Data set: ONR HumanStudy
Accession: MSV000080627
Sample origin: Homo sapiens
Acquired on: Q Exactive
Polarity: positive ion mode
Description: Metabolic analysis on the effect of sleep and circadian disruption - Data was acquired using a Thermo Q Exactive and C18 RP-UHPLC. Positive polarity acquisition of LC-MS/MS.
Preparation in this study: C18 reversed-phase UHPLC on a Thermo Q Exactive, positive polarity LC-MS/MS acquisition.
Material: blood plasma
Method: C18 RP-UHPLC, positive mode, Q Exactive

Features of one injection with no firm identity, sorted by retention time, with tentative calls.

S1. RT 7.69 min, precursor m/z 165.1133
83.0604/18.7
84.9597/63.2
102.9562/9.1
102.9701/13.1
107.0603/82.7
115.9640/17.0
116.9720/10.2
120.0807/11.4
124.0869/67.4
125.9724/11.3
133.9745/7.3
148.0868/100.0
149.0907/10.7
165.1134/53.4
Tentative composition C8H13N4+. (p = 0.67).
Peaks: m/z 83.0604 C4H7N2+ (C4H6N2 lost); m/z 107.0603 C6H7N2+ (C2H6N2 lost); m/z 124.0869 C6H10N3+ (C2H3N lost); m/z 148.0868 C8H10N3+ (NH3 lost); m/z 165.1134 C8H13N4+ (precursor)

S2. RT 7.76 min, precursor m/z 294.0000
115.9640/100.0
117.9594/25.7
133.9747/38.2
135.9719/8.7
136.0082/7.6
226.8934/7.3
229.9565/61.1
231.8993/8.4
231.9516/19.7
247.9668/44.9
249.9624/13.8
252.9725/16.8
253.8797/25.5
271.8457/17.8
Likely inorganic or metal-containing ion. (p = 0.80)

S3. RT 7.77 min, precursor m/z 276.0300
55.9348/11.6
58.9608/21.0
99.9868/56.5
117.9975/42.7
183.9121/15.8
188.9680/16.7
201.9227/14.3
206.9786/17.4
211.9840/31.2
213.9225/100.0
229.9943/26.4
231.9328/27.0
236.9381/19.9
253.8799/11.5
Likely inorganic or metal-containing ion. (p = 0.80)

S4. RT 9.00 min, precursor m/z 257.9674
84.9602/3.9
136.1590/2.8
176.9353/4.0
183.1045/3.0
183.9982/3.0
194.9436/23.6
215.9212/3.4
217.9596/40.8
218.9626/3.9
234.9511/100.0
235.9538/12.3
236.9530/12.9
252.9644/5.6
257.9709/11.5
Likely inorganic or metal-containing ion. (p = 0.80)
